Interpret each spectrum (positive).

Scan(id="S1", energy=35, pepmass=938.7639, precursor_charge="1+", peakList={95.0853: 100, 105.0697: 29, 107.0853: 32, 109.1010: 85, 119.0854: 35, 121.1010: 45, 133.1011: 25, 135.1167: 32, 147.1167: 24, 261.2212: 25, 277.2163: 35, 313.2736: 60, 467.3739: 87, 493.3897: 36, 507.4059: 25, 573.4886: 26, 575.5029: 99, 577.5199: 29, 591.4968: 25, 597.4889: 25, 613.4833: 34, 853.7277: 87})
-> Low-mass fragments fit 147.1167 C11H15+, 135.1167 C10H15+, 121.1010 C9H13+, 119.0854 C9H11+, 109.1010 C8H13+, 107.0853 C8H11+, 105.0697 C8H9+, 95.0853 C7H11+. Observed at 8.4 min.

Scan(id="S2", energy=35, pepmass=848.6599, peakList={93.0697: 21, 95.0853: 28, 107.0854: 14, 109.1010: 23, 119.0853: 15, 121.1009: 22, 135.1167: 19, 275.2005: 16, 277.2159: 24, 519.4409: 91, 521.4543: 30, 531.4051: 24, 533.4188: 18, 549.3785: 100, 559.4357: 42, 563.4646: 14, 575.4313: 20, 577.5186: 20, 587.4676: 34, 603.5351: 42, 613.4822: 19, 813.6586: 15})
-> Low-mass fragments fit 135.1167 C10H15+, 121.1009 C9H13+, 119.0853 C9H11+, 109.1010 C8H13+, 107.0854 C8H11+, 95.0853 C7H11+, 93.0697 C7H9+. Observed at 8.4 min.

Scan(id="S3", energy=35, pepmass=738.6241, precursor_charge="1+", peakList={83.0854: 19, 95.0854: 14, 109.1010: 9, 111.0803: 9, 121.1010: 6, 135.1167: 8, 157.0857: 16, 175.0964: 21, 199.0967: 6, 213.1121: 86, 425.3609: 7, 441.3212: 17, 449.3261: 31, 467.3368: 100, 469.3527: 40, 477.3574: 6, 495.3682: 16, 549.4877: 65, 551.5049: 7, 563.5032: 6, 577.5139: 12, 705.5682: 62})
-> Tentative composition C44H84NO7+. This ion alone may not settle the call. Estimated probability 0.64. Observed at 8.4 min.
Peaks:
563.5032 = C36H67O4+
549.4877 = C35H65O4+
495.3682 = C29H51O6+
469.3527 = C27H49O6+
467.3368 = C27H47O6+
441.3212 = C25H45O6+
425.3609 = C26H49O4+
213.1121 = C11H17O4+
199.0967 = C10H15O4+
175.0964 = C8H15O4+
157.0857 = C8H13O3+
135.1167 = C10H15+
121.1010 = C9H13+
111.0803 = C7H11O+
109.1010 = C8H13+
95.0854 = C7H11+
83.0854 = C6H11+

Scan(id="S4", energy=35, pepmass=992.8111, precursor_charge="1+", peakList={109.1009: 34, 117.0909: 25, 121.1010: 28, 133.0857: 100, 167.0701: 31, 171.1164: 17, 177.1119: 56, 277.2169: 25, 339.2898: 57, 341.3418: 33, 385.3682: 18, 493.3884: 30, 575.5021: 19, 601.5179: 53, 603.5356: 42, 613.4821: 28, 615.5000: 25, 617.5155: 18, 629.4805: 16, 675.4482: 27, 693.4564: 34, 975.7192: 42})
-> Low-mass fragments fit 171.1164 C13H15+, 121.1010 C9H13+, 117.0909 C6H13O2+, 109.1009 C8H13+. Observed at 8.4 min.

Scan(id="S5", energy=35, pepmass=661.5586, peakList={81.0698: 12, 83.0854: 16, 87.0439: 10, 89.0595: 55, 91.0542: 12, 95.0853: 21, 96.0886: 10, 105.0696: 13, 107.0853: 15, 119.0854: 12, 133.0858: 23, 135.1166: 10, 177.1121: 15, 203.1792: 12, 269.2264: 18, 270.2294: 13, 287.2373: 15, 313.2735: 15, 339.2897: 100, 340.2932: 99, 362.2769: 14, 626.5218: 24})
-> Tentative composition C41H74NO5+. The spectrum may be mixed. Observed at 8.4 min.

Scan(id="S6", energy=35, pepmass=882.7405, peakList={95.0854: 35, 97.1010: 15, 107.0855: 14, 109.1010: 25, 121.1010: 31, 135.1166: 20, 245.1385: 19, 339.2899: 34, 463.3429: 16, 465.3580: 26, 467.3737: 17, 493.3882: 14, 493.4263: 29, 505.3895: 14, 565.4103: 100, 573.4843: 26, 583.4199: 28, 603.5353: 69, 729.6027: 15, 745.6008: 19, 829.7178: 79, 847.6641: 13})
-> Low-mass fragments fit 135.1166 C10H15+, 121.1010 C9H13+, 109.1010 C8H13+, 107.0855 C8H11+, 97.1010 C7H13+, 95.0854 C7H11+. The spectrum may be mixed. Observed at 8.4 min.

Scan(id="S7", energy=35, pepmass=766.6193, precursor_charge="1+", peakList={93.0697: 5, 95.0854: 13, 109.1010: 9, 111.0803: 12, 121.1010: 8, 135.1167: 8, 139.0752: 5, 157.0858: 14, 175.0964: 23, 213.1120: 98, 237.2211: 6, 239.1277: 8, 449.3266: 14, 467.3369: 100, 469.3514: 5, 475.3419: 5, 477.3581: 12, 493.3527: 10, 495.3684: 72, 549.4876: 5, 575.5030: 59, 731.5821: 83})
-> Likely formula C45H80O8 ([M+NH4]+, ion C45H84NO8+). Likely class: Glycerolipids. Estimated probability 0.92. Observed at 8.4 min.
Peaks:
731.5821 = C45H79O7+ loss of H2O + NH3
575.5030 = C37H67O4+
549.4876 = C35H65O4+
495.3684 = C29H51O6+
493.3527 = C29H49O6+
477.3581 = C29H49O5+
469.3514 = C27H49O6+
467.3369 = C27H47O6+
449.3266 = C27H45O5+
239.1277 = C13H19O4+
237.2211 = C16H29O+
213.1120 = C11H17O4+
175.0964 = C8H15O4+
157.0858 = C8H13O3+
139.0752 = C8H11O2+
135.1167 = C10H15+
121.1010 = C9H13+
111.0803 = C7H11O+
109.1010 = C8H13+
95.0854 = C7H11+
93.0697 = C7H9+

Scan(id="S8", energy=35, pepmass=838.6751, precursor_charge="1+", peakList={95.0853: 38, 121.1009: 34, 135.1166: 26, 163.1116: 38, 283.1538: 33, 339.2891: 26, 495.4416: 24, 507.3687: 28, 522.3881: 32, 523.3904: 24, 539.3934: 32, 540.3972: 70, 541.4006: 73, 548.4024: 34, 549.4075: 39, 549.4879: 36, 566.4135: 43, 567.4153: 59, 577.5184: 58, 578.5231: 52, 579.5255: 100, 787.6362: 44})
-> Ion formula C49H92NO9+; adduct and structure open. Likely class: Glycerolipids. This scan alone may not settle the call. Estimated probability 0.91. Observed at 8.4 min.
Peaks:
577.5184 = C37H69O4+
549.4879 = C35H65O4+
539.3934 = C31H55O7+
507.3687 = C30H51O6+
495.4416 = C31H59O4+
339.2891 = C21H39O3+
283.1538 = C15H23O5+
163.1116 = C11H15O+
135.1166 = C10H15+
121.1009 = C9H13+
95.0853 = C7H11+

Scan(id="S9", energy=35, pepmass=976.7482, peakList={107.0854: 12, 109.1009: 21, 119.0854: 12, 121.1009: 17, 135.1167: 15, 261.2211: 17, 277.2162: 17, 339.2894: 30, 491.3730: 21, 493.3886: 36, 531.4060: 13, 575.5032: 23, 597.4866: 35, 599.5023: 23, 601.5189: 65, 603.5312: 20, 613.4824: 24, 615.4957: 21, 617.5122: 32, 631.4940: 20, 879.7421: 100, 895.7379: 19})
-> Low-mass fragments fit 135.1167 C10H15+, 121.1009 C9H13+, 119.0854 C9H11+, 109.1009 C8H13+, 107.0854 C8H11+. The spectrum may be mixed. Observed at 8.4 min.

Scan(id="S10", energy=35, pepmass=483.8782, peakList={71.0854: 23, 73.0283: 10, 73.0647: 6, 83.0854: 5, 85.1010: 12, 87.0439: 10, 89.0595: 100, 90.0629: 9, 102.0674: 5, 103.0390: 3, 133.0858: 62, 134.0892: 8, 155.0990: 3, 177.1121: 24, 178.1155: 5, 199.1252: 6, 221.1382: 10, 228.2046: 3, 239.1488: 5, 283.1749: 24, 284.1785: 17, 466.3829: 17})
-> Low-mass fragments fit 89.0595 C4H9O2+, 87.0439 C4H7O2+, 85.1010 C6H13+, 73.0647 C4H9O+, 73.0283 C3H5O2+, 71.0854 C5H11+. The spectrum may be mixed. Observed at 8.4 min.

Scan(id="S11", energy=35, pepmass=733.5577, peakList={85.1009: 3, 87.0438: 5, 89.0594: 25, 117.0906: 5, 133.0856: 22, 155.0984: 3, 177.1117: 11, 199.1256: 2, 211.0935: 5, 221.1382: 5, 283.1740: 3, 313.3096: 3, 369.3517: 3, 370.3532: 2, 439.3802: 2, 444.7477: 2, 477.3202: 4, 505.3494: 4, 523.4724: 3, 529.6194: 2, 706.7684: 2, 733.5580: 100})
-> Tentative composition C42H78NaO8+. The spectrum may be mixed. Observed at 8.5 min.
Peaks:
733.5580 = C42H78NaO8+ (precursor)
523.4724 = C33H63O4+
505.3494 = C28H50NaO6+
369.3517 = C27H45+
313.3096 = C20H41O2+
283.1740 = C12H27O7+
211.0935 = C9H16NaO4+
117.0906 = C6H13O2+
87.0438 = C4H7O2+
85.1009 = C6H13+

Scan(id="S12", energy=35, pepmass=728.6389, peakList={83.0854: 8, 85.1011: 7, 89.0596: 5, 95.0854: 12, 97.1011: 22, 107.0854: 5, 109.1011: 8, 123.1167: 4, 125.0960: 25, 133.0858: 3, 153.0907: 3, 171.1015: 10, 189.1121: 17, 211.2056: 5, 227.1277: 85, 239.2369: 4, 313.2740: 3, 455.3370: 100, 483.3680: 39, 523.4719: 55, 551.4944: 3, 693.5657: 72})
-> Tentative composition C43H86NO7+. Estimated probability 0.58. The spectrum may be mixed. Observed at 8.5 min.
Peaks:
523.4719 = C33H63O4+
227.1277 = C12H19O4+
211.2056 = C14H27O+
189.1121 = C9H17O4+
171.1015 = C9H15O3+
125.0960 = C8H13O+
109.1011 = C8H13+
107.0854 = C8H11+
97.1011 = C7H13+
95.0854 = C7H11+
85.1011 = C6H13+
83.0854 = C6H11+

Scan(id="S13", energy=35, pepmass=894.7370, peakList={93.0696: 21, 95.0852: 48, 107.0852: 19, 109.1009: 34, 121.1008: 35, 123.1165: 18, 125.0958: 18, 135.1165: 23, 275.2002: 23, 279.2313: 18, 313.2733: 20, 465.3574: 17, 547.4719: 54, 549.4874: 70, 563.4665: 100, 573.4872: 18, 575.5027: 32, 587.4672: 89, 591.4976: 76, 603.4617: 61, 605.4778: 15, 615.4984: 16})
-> Low-mass fragments fit 135.1165 C10H15+, 125.0958 C8H13O+, 123.1165 C9H15+, 121.1008 C9H13+, 109.1009 C8H13+, 107.0852 C8H11+, 95.0852 C7H11+, 93.0696 C7H9+. Observed at 8.5 min.

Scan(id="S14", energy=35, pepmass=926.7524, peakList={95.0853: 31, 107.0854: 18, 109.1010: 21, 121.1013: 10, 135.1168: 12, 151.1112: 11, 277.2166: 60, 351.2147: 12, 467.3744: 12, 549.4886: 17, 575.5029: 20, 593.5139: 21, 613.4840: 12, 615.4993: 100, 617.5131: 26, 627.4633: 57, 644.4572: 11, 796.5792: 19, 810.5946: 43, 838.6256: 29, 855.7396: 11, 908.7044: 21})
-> Low-mass fragments fit 151.1112 C10H15O+, 135.1168 C10H15+, 121.1013 C9H13+, 109.1010 C8H13+, 107.0854 C8H11+, 95.0853 C7H11+. Observed at 8.5 min.

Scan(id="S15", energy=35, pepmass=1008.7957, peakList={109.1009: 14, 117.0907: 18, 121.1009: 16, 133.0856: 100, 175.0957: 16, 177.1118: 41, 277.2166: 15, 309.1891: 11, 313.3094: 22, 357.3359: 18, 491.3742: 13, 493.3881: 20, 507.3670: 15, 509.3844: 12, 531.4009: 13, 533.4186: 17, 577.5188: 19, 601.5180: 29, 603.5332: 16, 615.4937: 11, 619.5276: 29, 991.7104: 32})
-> Low-mass fragments fit 121.1009 C9H13+, 117.0907 C6H13O2+, 109.1009 C8H13+. The spectrum may be mixed. Observed at 8.5 min.

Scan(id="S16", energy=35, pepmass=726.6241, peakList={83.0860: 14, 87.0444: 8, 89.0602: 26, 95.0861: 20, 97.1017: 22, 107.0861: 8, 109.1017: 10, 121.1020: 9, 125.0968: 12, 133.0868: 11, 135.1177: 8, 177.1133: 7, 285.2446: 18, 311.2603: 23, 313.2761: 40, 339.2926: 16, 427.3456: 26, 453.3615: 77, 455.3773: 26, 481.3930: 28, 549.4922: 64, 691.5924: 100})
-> Tentative composition C43H84NO7+. The spectrum may be mixed. Observed at 8.5 min.

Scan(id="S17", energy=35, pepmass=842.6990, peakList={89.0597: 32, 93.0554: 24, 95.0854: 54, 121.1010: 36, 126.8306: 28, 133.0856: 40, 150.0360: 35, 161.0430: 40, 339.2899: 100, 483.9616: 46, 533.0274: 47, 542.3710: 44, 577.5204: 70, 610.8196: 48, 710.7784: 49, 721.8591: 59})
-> Low-mass fragments fit 121.1010 C9H13+, 95.0854 C7H11+, 89.0597 C4H9O2+. Observed at 8.5 min.

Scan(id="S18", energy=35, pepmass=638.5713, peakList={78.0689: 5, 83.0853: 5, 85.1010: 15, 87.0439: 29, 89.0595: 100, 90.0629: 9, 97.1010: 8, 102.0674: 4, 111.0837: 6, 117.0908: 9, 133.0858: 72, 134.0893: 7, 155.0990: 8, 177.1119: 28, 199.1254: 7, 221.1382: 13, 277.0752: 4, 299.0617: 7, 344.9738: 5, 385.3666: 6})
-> Likely formula C39H72O5 ([M+NH4]+, ion C39H76NO5+). Estimated probability 0.84. The spectrum may be mixed. Observed at 8.5 min.
Peaks:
385.3666 = C24H49O3+
117.0908 = C6H13O2+
97.1010 = C7H13+
87.0439 = C4H7O2+
85.1010 = C6H13+
83.0853 = C6H11+

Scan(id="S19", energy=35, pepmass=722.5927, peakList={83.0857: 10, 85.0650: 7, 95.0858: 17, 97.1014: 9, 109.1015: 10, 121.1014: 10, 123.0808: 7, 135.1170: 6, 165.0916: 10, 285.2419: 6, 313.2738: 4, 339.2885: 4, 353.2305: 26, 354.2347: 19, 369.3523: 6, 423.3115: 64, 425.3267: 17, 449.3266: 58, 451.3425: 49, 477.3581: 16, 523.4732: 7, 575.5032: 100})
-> Tentative composition C43H80NO7+. This ion alone may not settle the call. Estimated probability 0.73. Observed at 8.5 min.
Peaks:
575.5032 = C37H67O4+
523.4732 = C33H63O4+
477.3581 = C29H49O5+
451.3425 = C27H47O5+
449.3266 = C27H45O5+
425.3267 = C25H45O5+
369.3523 = C27H45+
354.2347 = C27H30+•
353.2305 = C20H33O5+
339.2885 = C21H39O3+
313.2738 = C19H37O3+
285.2419 = C17H33O3+
165.0916 = C10H13O2+
135.1170 = C10H15+
123.0808 = C8H11O+
121.1014 = C9H13+
109.1015 = C8H13+
97.1014 = C7H13+
95.0858 = C7H11+
85.0650 = C5H9O+
83.0857 = C6H11+

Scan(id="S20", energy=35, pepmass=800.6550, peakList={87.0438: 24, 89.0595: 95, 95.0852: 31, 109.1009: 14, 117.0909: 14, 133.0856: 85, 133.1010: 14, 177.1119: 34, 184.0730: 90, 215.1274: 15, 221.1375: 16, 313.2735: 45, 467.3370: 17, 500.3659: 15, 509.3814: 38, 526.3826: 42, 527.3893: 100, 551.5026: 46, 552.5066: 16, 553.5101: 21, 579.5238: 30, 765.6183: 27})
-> Low-mass fragments fit 117.0909 C6H13O2+, 109.1009 C8H13+, 95.0852 C7H11+, 89.0595 C4H9O2+, 87.0438 C4H7O2+. The spectrum may be mixed. Observed at 8.5 min.

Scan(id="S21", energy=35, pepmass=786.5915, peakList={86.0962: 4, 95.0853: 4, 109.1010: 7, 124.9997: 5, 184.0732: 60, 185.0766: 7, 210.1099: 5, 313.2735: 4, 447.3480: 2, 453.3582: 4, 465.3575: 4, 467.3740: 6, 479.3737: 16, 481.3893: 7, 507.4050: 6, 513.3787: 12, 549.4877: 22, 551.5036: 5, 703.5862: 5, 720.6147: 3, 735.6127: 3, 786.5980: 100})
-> Low-mass fragments fit 109.1010 C8H13+, 95.0853 C7H11+, 86.0962 C5H12N+. The spectrum may be mixed. Observed at 8.5 min.

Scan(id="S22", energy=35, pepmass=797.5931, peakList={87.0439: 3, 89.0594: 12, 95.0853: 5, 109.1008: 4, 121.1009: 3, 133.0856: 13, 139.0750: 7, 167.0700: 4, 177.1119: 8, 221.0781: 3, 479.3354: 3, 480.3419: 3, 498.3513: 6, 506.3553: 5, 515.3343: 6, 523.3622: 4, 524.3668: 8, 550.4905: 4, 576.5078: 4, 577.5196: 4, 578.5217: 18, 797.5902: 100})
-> Low-mass fragments fit 121.1009 C9H13+, 109.1008 C8H13+, 95.0853 C7H11+, 89.0594 C4H9O2+, 87.0439 C4H7O2+. The spectrum may be mixed. Observed at 8.5 min.

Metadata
Species: Homo sapiens
Acquired on: Obitrap ID-X Tribrid
This injection: clinical group: deceased body donor; material: tibial bone; time: 2-10 days (fresh, pre-placement); decomposition stage: Fresh; method: reversed-phase C18, positive ESI, lipidomics
Title: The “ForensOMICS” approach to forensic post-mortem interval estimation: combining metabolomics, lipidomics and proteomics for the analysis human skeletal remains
